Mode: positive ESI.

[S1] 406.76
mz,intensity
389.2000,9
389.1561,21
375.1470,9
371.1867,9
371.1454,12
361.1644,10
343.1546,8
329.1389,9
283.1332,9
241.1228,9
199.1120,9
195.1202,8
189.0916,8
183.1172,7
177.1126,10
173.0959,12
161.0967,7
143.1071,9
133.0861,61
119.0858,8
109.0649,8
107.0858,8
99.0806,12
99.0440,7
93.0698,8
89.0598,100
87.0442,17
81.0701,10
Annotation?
Small ions: 143.1071 C8H15O2+, 133.0861 C6H13O3+, 119.0858 C9H11+, 109.0649 C7H9O+, 107.0858 C8H11+, 99.0806 C6H11O+, 99.0440 C5H7O2+, 93.0698 C7H9+, 89.0598 C4H9O2+, 87.0442 C4H7O2+, 81.0701 C6H9+. Formula: undetermined. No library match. Observed at 5.9 min.

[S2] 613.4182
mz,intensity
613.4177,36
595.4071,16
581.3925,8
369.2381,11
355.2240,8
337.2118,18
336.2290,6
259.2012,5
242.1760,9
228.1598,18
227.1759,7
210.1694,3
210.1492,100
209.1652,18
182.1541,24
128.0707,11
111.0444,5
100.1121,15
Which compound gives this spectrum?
Small ions: 128.0707 C6H10NO2+, 100.1121 C6H14N+. Formula: undetermined. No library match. Observed at 6.0 min.

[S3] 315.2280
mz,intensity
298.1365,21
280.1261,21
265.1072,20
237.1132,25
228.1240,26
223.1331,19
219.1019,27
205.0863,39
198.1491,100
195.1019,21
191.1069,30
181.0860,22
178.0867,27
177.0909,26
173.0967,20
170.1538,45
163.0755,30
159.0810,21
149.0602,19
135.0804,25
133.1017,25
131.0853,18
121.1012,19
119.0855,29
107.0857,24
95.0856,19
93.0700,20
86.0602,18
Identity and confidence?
Small ions: 135.0804 C9H11O+, 121.1012 C9H13+, 119.0855 C9H11+, 107.0857 C8H11+, 95.0856 C7H11+, 93.0700 C7H9+, 86.0602 C4H8NO+. Formula: undetermined. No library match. Observed at 6.3 min.

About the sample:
Source given for the study: environmental samples
Mass spectrometer: Q Exactive
Preparation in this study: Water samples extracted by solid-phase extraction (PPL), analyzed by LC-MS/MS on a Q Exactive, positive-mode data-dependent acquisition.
Setting: coral reef, Moorea
Material: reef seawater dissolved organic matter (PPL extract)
Extract: solid-phase extraction (PPL)
Title: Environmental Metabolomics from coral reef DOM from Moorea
